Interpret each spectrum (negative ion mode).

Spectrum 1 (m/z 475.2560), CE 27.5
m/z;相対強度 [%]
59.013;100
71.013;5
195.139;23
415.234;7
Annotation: Tentative formulas, best first: C24H35N4O6- (score 0.11, explains 87%). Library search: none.

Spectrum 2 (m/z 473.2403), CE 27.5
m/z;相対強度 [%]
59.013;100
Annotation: Tentative formulas, best first: C24H33N4O6- (score 0.13, explains 93%). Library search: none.

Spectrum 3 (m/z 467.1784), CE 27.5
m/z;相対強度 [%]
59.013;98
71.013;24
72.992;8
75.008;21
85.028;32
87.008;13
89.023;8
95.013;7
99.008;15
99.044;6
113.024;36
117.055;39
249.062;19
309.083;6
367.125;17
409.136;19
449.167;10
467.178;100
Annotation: Likely formula C19H32O13 ([M-H]-, ion C19H31O13-).

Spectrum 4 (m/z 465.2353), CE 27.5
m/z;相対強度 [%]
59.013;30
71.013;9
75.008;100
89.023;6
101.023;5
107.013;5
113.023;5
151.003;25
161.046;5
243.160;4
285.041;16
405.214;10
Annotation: Neutral losses: C2H4O2 to 405.214. Tentative formulas, best first: C22H33N4O7- (score 0.13, explains 80%). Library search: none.

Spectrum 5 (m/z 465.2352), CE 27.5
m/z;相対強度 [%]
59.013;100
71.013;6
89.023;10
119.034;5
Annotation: Tentative formulas, best first: C22H33N4O7- (score 0.20, explains 94%). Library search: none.

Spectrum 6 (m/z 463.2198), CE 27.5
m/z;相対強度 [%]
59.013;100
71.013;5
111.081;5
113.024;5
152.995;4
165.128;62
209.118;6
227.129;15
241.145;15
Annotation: Tentative formulas, best first: C22H31N4O7- (score 0.16, explains 81%). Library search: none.

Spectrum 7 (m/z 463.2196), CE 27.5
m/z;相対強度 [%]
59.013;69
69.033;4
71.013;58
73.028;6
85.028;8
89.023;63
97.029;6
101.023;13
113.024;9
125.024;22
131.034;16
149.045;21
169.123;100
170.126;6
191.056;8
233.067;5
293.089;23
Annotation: Tentative formulas, best first: C22H31N4O7- (score 0.14, explains 83%). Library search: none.

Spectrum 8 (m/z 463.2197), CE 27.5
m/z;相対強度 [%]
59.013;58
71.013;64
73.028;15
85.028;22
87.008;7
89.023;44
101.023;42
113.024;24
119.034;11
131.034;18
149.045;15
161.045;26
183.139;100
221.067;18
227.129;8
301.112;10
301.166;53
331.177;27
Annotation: Composition C21H35O11-; not identified further.

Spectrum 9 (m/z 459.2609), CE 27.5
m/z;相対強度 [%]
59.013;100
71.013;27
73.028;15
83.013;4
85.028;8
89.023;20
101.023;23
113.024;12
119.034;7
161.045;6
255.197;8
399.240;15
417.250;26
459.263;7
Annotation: Neutral losses: C2H2O to 417.250, C2H4O2 to 399.240. Tentative formulas, best first: C24H35N4O5- (score 0.23, explains 92%). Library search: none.

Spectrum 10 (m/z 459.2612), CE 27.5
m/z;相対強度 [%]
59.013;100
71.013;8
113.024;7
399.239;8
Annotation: Tentative formulas, best first: C24H35N4O5- (score 0.26, explains 86%). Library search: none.

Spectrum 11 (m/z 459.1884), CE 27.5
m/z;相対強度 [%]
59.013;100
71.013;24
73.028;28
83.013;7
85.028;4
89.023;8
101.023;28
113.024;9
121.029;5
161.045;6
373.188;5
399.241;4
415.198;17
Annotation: Neutral losses: CO2 to 415.198. Tentative formulas, best first: C22H27N4O7- (score 0.47, explains 81%). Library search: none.

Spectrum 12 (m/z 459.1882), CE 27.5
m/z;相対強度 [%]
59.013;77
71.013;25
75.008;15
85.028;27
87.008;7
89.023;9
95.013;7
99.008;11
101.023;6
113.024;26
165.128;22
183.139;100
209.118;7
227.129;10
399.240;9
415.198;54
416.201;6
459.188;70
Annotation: Neutral losses: CO2 to 415.198. Tentative formulas, best first: C22H27N4O7- (score 0.38, explains 88%). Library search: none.

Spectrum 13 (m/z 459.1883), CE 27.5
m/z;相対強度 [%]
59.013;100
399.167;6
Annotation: Tentative formulas, best first: C22H27N4O7- (score 0.62, explains 96%). Top candidate: [M-H]- of C22H28N4O7. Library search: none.

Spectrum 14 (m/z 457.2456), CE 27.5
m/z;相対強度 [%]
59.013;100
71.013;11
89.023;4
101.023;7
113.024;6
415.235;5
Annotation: Tentative formulas, best first: C24H33N4O5- (score 0.40, explains 93%). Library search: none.

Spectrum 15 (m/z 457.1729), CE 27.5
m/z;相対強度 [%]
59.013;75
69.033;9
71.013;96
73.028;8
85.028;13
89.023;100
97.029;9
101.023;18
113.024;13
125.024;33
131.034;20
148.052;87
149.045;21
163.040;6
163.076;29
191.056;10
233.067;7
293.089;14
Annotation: Tentative formulas, best first: C22H25N4O7- (score 0.39, explains 93%). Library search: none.

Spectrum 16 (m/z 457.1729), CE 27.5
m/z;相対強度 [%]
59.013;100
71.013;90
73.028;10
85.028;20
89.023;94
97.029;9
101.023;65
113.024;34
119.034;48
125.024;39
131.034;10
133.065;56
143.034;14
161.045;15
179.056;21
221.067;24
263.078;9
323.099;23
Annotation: Tentative formulas, best first: C22H25N4O7- (score 0.41, explains 94%). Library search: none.

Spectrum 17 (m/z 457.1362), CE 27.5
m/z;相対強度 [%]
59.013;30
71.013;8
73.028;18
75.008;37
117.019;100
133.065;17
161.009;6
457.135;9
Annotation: Tentative formulas, best first: C21H21N4O8- (score 0.28, explains 89%). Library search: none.

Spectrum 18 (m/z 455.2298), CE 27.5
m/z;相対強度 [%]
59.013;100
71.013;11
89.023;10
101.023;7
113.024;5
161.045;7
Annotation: Tentative formulas, best first: C24H31N4O5- (score 0.47, explains 91%). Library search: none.

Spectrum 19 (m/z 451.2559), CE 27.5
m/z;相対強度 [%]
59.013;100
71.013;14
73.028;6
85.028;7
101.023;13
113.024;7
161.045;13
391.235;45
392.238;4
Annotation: Neutral losses: C2H4O2 to 391.235. Tentative formulas, best first: C22H35N4O6- (score 0.21, explains 88%). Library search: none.

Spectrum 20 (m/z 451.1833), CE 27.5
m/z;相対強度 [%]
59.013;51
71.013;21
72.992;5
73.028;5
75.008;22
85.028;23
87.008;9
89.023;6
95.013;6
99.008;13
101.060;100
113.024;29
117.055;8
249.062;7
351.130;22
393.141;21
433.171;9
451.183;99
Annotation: Tentative formulas, best first: C20H27N4O8- (score 0.34, explains 91%). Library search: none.

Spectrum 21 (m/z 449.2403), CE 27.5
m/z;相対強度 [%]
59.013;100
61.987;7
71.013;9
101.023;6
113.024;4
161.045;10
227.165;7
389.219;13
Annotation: Neutral losses: C2H4O2 to 389.219. Tentative formulas, best first: C22H33N4O6- (score 0.15, explains 80%). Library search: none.

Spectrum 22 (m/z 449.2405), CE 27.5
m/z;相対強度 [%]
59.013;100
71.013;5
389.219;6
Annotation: Tentative formulas, best first: C22H33N4O6- (score 0.18, explains 85%). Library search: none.

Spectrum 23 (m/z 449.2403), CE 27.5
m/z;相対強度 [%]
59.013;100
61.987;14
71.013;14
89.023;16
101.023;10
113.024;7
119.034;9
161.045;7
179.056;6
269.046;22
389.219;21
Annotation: Neutral losses: C2H4O2 to 389.219. Tentative formulas, best first: C22H33N4O6- (score 0.14, explains 81%). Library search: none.

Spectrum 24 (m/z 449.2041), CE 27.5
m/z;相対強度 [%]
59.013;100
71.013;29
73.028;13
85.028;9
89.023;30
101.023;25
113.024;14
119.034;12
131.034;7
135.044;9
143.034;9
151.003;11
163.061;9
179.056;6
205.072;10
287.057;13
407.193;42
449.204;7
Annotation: Neutral losses: C2H2O to 407.193. Tentative formulas, best first: C21H29N4O7- (score 0.29, explains 93%). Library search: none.

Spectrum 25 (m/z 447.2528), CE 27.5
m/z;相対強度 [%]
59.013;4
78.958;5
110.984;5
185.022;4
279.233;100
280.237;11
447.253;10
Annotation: [M-H]- of C22H41O7P; a weak lead is CCCCCC=CCC=CCCCCCCCC(=O)OCC(O)COP(=O)(O)OC or something close to it. Likely class: Glycerophospholipids. Confidence 0.55.
Assigned peaks: 447.253 C22H40O7P- precursor | 279.233 C18H31O2- | 185.022 C4H10O6P-
Structure candidates for C22H41O7P [M-H]-, most likely first: CCCCCC=CCC=CCCCCCCCC(=O)OCC(O)COP(=O)(O)OC, p=0.55 | CCCCCC=CCC=CCCCCCCCC(=O)OC(CO)COP(=O)(O)OC (in silico), p=0.06 | other, p=0.39

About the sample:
Organism listed for the study: Lespedeza thunbergii subsp. Formosa
MS platform: Q Exactive
Study: Reference metabolome of Lespedeza thunbergii subsp. Formosa, several tissues, redundant spectra removed
